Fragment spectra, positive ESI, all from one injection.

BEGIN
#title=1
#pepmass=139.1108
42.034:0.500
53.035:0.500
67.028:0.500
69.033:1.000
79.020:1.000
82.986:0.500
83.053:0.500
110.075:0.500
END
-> [M+H]+ of C9H14O; best candidate, uncertain: Isophorone, CC1=CC(=O)CC(C)(C)C1. Much of the strong signal is not assigned to this ion. RT = 51 s

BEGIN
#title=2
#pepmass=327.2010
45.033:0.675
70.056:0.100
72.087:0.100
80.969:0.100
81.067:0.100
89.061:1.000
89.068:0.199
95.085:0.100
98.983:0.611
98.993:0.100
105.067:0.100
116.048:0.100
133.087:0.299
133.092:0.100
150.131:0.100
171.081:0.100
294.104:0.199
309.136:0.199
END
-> The ion is C14H31O8+. This scan alone may not settle the call. Much of the strong signal is not assigned to this ion. RT = 48 s

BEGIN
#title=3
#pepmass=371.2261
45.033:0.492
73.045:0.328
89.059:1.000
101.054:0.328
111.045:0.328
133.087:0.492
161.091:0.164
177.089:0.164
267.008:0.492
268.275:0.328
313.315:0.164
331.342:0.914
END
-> Ion formula probably C16H35O9+. This ion alone may not settle the call. RT = 49 s

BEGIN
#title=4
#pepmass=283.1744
45.033:1.000 <C2H5O+>
55.053:0.072 <C4H7+>
57.070:0.089 <C4H9+>
58.075:0.072
68.055:0.036
69.069:0.098 <C5H9+>
70.069:0.054
71.085:0.036
81.068:0.054 <C6H9+>
83.086:0.089 <C6H11+>
84.086:0.054
89.059:0.899 <C4H9O2+ (loss of C8H18O5)>
97.099:0.124
98.104:0.054
100.076:0.054
111.082:0.054
121.103:0.054
133.086:0.116 <C6H13O3+ (loss of C6H14O4)>
END
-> [M+H]+ of C12H26O7; best candidate, uncertain: Hexaethylene glycol, OCCOCCOCCOCCOCCOCCO. Class: Organooxygen compounds. This scan alone may not settle the call. Estimated probability 0.68. RT = 52 s.
Candidates for C12H26O7 [M+H]+, with the chance of each: 68% Hexaethylene glycol, OCCOCCOCCOCCOCCOCCO | 32% none of these

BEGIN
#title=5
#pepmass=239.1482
43.017:0.024
45.034:1.000 <C2H5O+ (loss of C8H18O5)>
55.052:0.024
67.054:0.036
79.057:0.024
81.067:0.036
87.045:0.024
89.061:0.297
95.087:0.048 <C7H11+ (loss of C3H12O6)>
109.099:0.024
END
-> [M+H]+ of C10H22O6, probably pentaethylene glycol, OCCOCCOCCOCCOCCO. Estimated probability 0.79. RT = 52 s.
Candidates for C10H22O6 [M+H]+, with the chance of each: 79% pentaethylene glycol, OCCOCCOCCOCCOCCO | 21% none of these

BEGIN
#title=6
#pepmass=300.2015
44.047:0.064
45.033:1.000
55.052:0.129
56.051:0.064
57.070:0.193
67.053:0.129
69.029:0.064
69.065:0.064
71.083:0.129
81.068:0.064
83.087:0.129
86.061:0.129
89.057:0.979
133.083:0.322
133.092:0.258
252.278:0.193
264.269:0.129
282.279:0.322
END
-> Ion formula probably C12H30NO7+. This scan alone may not settle the call. Much of the strong signal is not assigned to this ion. The spectrum may be mixed. RT = 47 s

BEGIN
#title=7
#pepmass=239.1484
43.015:0.028
43.019:0.028
43.052:0.028
45.033:1.000 <C2H5O+ (loss of C8H18O5)>
55.051:0.028
67.053:0.114 <C5H7+ (loss of C5H16O6)>
71.087:0.028
81.064:0.057
83.090:0.028
89.060:0.547 <C4H9O2+ (loss of C6H14O4)>
95.088:0.057
109.096:0.028
165.056:0.028
END
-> [M+H]+ of C10H22O6; best candidate, uncertain: pentaethylene glycol, OCCOCCOCCOCCOCCO. Estimated probability 0.50. RT = 51 s.
Candidates for C10H22O6 [M+H]+, with the chance of each: 50% pentaethylene glycol, OCCOCCOCCOCCOCCO | 50% none of these

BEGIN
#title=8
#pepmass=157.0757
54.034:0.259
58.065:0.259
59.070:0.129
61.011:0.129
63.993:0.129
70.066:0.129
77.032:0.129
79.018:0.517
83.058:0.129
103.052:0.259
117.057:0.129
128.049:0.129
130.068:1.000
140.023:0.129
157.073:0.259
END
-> Likely formula C10H8N2 ([M+H]+, ion C10H9N2+). Much of the strong signal is not assigned to this ion. RT = 50 s

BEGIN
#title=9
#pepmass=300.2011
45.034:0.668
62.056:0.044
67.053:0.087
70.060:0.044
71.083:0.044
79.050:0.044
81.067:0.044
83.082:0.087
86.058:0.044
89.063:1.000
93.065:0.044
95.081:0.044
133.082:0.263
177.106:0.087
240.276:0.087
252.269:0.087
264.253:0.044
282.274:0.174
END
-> The ion is C12H30NO7+. This ion alone may not settle the call. Much of the strong signal is not assigned to this ion. RT = 49 s

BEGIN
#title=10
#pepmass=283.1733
43.053:0.038
45.032:1.000 <C2H5O+>
55.052:0.023
56.057:0.030
57.073:0.030
67.054:0.023
69.068:0.071 <C5H9+>
70.070:0.023
72.082:0.023
81.068:0.038
83.086:0.073 <C6H11+>
87.049:0.030
89.060:0.798 <C4H9O2+ (loss of C8H18O5)>
93.072:0.030
97.100:0.051 <C7H13+ (loss of C5H14O7)>
107.089:0.030
114.088:0.030
133.084:0.125 <C6H13O3+ (loss of C6H14O4)>
END
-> [M+H]+ of C12H26O7; best candidate, uncertain: Hexaethylene glycol, OCCOCCOCCOCCOCCOCCO. Class: Organooxygen compounds. Estimated probability 0.70. RT = 54 s.
Candidates for C12H26O7 [M+H]+, with the chance of each: 70% Hexaethylene glycol, OCCOCCOCCOCCOCCOCCO | 30% none of these

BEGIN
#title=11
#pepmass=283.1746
41.041:0.062
43.021:0.062
45.032:1.000 <C2H5O+>
53.035:0.062
55.057:0.185
57.072:0.123
58.072:0.062
69.069:0.123 <C5H9+>
70.069:0.123
71.048:0.062 <C4H7O+>
71.086:0.123 <C5H11+>
72.041:0.062
72.083:0.062
83.085:0.123 <C6H11+>
89.059:0.736 <C4H9O2+ (loss of C8H18O5)>
97.066:0.247 <C6H9O+ (loss of C6H18O6)>
97.097:0.123
121.109:0.123
END
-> [M+H]+ of C12H26O7; best candidate, uncertain: Hexaethylene glycol, OCCOCCOCCOCCOCCOCCO. Class: Organooxygen compounds. This scan alone may not settle the call. Estimated probability 0.68. RT = 49 s.
Candidates for C12H26O7 [M+H]+, with the chance of each: 68% Hexaethylene glycol, OCCOCCOCCOCCOCCOCCO | 32% none of these

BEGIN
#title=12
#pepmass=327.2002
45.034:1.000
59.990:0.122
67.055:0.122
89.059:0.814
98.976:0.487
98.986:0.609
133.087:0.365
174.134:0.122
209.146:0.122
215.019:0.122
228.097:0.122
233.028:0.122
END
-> Ion formula probably C14H31O8+. This ion alone may not settle the call. RT = 49 s

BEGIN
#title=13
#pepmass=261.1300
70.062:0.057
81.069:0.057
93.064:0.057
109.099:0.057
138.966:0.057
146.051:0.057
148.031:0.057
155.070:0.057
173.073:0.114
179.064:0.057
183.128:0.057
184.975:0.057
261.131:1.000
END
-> The ion is C10H22NaO6+. This ion alone may not settle the call. RT = 53 s

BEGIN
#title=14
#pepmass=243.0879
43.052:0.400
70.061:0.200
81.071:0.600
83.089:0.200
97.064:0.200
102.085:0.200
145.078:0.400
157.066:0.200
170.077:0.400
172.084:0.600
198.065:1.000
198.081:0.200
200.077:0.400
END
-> [M+H]+ of C12H10N4O2; best candidate, uncertain: lumichrome, Cc1cc2nc3[nH]c(=O)[nH]c(=O)c3nc2cc1C. The spectrum may be mixed. RT = 47 s

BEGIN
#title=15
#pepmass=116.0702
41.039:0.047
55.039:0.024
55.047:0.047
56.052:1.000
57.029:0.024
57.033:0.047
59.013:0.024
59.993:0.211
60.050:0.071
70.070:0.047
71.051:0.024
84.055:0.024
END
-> The ion is C5H10NO2+. This ion alone may not settle the call. Much of the strong signal is not assigned to this ion. RT = 49 s

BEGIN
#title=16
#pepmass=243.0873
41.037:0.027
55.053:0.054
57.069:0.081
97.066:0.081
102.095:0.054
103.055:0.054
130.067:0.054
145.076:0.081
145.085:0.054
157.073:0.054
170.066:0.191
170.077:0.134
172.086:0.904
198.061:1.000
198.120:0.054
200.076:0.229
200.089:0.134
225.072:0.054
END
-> Ion formula probably C12H11N4O2+. This scan alone may not settle the call. Much of the strong signal is not assigned to this ion. RT = 53 s

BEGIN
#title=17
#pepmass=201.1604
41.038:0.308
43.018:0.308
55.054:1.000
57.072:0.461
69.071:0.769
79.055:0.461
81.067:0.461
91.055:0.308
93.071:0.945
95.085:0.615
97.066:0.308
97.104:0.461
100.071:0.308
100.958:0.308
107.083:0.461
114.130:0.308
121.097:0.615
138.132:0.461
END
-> The ion is C10H21N2O2+. This scan alone may not settle the call. RT = 49 s

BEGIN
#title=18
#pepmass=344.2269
45.033:0.436 <C2H5O+>
70.066:0.073
87.036:0.024
88.073:0.138
89.060:1.000 <C4H9O2+ (piece *CCOCCO)>
98.981:0.024
106.091:0.073
116.055:0.048
131.070:0.048 <C6H11O3+>
133.083:0.418
151.088:0.024
177.118:0.048
210.947:0.073
210.963:0.073
283.170:0.048
283.265:0.121
326.315:0.073
327.079:0.048
END
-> Best structure, with high confidence: heptaethylene glycol, OCCOCCOCCOCCOCCOCCOCCO (C14H30O8, [M+NH4]+). Class: Organooxygen compounds. This scan alone may not settle the call. Estimated probability 0.91. RT = 51 s.
Candidates for C14H30O8 [M+NH4]+, with the chance of each: 91% heptaethylene glycol, OCCOCCOCCOCCOCCOCCOCCO | 9% none of these

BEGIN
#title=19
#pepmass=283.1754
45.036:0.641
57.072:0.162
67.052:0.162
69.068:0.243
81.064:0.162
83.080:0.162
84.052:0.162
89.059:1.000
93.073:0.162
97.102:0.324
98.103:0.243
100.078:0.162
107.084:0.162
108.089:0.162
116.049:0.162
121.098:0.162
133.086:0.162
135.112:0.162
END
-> The ion is C12H27O7+. This scan alone may not settle the call. Much of the strong signal is not assigned to this ion. The spectrum may be mixed. RT = 47 s

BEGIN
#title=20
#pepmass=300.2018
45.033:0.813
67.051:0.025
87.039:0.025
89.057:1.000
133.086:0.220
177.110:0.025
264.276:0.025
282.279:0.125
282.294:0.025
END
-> The ion is C12H30NO7+. Much of the strong signal is not assigned to this ion. RT = 53 s

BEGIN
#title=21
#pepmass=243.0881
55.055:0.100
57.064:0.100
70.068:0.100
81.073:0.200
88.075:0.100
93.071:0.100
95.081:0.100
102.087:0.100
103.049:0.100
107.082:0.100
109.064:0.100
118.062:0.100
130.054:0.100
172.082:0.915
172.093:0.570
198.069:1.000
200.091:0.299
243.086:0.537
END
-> Ion formula probably C12H11N4O2+. Much of the strong signal is not assigned to this ion. RT = 50 s

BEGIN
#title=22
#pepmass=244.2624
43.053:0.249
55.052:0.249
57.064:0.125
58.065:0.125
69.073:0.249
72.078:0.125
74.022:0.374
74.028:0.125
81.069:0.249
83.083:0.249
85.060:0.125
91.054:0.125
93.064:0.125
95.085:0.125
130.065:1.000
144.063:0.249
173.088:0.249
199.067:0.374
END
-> Ion formula probably C15H34NO+. This scan alone may not settle the call. Much of the strong signal is not assigned to this ion. The spectrum may be mixed. RT = 51 s

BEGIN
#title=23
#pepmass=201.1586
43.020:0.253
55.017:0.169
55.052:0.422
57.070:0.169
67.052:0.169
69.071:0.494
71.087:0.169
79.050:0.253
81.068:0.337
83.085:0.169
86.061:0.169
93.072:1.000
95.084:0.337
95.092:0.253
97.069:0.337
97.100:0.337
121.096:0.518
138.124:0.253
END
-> Ion formula probably C10H21N2O2+. The call may need more than this one scan. Much of the strong signal is not assigned to this ion. RT = 51 s

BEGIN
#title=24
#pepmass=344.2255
45.034:0.541 <C2H5O+>
70.068:0.023
87.043:0.050 <C4H7O2+>
88.073:0.054
89.059:1.000 <C4H9O2+ (piece *CCOCCO)>
116.069:0.023
133.081:0.321
177.114:0.061
210.957:0.038
283.258:0.038
330.330:0.052
END
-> [M+NH4]+ of C14H30O8, probably heptaethylene glycol, OCCOCCOCCOCCOCCOCCOCCO. Class: Organooxygen compounds. Estimated probability 0.88. RT = 54 s.
Candidates for C14H30O8 [M+NH4]+, with the chance of each: 88% heptaethylene glycol, OCCOCCOCCOCCOCCOCCOCCO | 12% none of these

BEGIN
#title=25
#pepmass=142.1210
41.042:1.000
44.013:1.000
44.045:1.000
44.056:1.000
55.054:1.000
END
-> The ion is C8H16NO+. This scan alone may not settle the call. Much of the strong signal is not assigned to this ion. RT = 51 s

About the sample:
Sample origin: Homo sapiens
Acquired on: ABI Sciex 6600 TripleTOF
Study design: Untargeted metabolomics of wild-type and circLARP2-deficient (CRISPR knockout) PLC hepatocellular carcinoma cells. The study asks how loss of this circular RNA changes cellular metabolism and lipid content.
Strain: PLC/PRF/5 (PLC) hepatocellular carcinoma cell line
Material: Cultured cells
Genotype: wild type
Sample: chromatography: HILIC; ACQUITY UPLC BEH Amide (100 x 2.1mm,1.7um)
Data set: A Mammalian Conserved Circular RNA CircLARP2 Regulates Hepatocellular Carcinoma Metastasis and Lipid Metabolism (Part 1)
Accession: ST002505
